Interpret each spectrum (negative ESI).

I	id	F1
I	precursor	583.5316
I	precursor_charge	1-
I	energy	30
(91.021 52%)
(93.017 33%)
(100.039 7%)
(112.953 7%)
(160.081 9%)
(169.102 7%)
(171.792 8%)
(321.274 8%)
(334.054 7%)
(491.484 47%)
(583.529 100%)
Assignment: Best ion formula, uncertain: C36H71O5-. Another ion of the same compound would help confirm this. The spectrum may be mixed. It comes off at 1355 s.

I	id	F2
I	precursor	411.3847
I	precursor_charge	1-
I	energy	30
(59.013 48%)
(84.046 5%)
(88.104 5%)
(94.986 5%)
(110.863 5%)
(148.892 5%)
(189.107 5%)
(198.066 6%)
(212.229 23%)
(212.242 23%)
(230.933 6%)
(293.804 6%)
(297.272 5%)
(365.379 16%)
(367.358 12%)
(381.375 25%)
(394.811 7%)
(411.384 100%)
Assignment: Ion formula C26H51O3-; adduct and structure open. It comes off at 1350 s.

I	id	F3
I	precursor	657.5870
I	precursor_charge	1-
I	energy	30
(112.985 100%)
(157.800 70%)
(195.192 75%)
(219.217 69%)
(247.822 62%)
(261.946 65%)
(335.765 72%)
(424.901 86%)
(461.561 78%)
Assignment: Reads as inorganic or metal-containing ion. It comes off at 1336 s.

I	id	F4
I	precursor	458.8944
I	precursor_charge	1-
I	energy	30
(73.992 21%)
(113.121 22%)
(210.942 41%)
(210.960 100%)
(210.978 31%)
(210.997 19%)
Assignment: Reads as inorganic or metal-containing ion. It comes off at 1343 s.

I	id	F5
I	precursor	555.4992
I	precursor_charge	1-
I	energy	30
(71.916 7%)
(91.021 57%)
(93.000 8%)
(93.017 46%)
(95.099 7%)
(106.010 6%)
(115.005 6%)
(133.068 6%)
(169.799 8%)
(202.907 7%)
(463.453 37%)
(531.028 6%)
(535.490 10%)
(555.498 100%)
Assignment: Best ion formula, uncertain: C34H67O5-. Another ion of the same compound would help confirm this. The spectrum may be mixed. It comes off at 1332 s.

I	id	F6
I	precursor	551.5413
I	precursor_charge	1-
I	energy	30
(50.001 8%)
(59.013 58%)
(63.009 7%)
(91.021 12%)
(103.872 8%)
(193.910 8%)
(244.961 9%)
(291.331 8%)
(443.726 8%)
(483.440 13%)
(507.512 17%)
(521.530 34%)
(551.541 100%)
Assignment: Ion formula C36H71O3-; adduct and structure open. It comes off at 1321 s.

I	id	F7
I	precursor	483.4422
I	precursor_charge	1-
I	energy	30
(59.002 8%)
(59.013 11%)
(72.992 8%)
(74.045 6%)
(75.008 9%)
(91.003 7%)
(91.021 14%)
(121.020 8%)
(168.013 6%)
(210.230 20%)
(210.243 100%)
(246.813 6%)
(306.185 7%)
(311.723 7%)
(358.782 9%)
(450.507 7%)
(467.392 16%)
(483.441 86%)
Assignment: Best ion formula, uncertain: C30H59O4-. Much of the strong signal is not assigned to this ion. The spectrum may be mixed. It comes off at 1331 s.

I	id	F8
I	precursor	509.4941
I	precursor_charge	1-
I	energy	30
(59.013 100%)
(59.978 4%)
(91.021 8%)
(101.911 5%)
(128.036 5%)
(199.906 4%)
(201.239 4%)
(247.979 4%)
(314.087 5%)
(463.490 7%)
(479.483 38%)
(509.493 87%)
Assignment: Best ion formula, uncertain: C33H65O3-. It comes off at 1334 s.

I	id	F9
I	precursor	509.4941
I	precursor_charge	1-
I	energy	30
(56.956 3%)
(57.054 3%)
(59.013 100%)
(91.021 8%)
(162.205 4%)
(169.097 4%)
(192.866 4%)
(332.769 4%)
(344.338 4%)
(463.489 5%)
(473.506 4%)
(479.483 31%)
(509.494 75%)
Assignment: Best ion formula, uncertain: C33H65O3-. It comes off at 1354 s.

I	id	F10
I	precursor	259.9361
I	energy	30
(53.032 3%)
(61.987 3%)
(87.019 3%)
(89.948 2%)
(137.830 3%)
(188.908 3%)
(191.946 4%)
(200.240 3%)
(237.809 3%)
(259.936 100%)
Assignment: Reads as inorganic or metal-containing ion. It comes off at 1323 s.

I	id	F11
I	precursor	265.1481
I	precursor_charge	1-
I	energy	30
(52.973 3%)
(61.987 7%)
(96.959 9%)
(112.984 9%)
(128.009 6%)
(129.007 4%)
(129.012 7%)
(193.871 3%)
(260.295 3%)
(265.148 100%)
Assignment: Ion formula C12H25O4S-; adduct and structure open. It comes off at 1345 s.

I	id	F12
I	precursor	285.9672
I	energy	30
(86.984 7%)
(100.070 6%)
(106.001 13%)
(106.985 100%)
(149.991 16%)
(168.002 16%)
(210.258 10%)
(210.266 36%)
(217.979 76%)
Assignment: Reads as inorganic or metal-containing ion. It comes off at 1357 s.

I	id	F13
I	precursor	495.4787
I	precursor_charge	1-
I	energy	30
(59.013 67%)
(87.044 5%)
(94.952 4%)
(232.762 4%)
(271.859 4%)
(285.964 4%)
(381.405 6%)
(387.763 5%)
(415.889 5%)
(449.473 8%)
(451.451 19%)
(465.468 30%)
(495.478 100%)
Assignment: Ion formula C32H63O3-; adduct and structure open. It comes off at 1342 s.

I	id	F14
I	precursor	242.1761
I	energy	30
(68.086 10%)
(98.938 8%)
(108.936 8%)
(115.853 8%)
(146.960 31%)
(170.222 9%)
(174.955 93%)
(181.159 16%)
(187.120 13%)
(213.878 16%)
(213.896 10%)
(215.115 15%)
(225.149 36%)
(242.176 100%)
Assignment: Best ion formula, uncertain: C13H24NO3-. This spectrum alone may not be enough to confirm it. It comes off at 1349 s.

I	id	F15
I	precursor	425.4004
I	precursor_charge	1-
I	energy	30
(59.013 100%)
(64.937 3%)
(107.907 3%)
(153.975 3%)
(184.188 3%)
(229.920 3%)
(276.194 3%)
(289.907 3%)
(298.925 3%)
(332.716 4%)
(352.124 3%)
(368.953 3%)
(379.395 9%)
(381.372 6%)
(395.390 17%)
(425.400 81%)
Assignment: Ion formula C27H53O3-; adduct and structure open. It comes off at 1343 s.

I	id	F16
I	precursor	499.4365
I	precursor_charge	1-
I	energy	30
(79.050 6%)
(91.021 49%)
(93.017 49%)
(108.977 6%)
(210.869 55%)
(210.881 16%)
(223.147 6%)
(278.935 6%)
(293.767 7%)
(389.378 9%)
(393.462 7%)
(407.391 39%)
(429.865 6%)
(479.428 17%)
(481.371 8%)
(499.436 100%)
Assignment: Ion formula C30H59O5-; adduct and structure open. Another ion of the same compound would help confirm this. Much of the strong signal is not assigned to this ion. It comes off at 1335 s.

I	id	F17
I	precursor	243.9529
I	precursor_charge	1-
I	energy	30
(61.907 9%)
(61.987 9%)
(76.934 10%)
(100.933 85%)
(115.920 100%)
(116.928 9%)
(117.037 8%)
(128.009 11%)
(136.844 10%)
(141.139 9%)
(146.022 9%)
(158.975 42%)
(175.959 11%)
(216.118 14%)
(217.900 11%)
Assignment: Reads as inorganic or metal-containing ion. It comes off at 1357 s.

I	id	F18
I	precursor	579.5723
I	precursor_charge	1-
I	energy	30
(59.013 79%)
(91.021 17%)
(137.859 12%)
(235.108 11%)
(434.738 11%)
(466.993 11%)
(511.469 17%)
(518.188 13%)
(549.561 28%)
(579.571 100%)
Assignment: Best ion formula, uncertain: C38H75O3-. It comes off at 1330 s.
Assigned peaks: 579.571 precursor; 549.561 C37H73O2- (loss of CH2O); 59.013 C2H3O2-

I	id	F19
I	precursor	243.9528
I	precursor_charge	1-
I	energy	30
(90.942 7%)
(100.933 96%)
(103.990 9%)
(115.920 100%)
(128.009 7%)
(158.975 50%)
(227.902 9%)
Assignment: Reads as inorganic or metal-containing ion. It comes off at 1323 s.

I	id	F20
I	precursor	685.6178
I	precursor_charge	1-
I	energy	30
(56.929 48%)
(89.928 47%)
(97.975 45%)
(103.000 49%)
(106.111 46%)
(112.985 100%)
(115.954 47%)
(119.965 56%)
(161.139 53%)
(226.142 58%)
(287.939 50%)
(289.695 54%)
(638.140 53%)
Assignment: Reads as inorganic or metal-containing ion. It comes off at 1354 s.

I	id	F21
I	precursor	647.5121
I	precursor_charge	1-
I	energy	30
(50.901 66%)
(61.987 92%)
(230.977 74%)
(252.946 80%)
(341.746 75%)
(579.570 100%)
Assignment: Reads as inorganic or metal-containing ion. It comes off at 1325 s.

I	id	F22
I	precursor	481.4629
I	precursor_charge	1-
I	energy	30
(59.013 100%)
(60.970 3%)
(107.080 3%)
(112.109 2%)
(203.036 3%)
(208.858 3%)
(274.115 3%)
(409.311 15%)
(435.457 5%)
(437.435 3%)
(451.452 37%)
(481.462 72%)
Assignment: Ion formula C31H61O3-; adduct and structure open. It comes off at 1334 s.

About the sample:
Mass spectrometer: Thermo Q Exactive HF-X Orbitrap
Study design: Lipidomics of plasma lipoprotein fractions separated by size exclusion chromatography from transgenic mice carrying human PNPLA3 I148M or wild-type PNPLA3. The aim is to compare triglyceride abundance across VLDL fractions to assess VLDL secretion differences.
Method: reversed phase C30, polarity switching
Run type: pooled QC
Run details: sec fraction: QC Pool; material: Blood (plasma); sample source: Plasma VLDL Fraction
Title: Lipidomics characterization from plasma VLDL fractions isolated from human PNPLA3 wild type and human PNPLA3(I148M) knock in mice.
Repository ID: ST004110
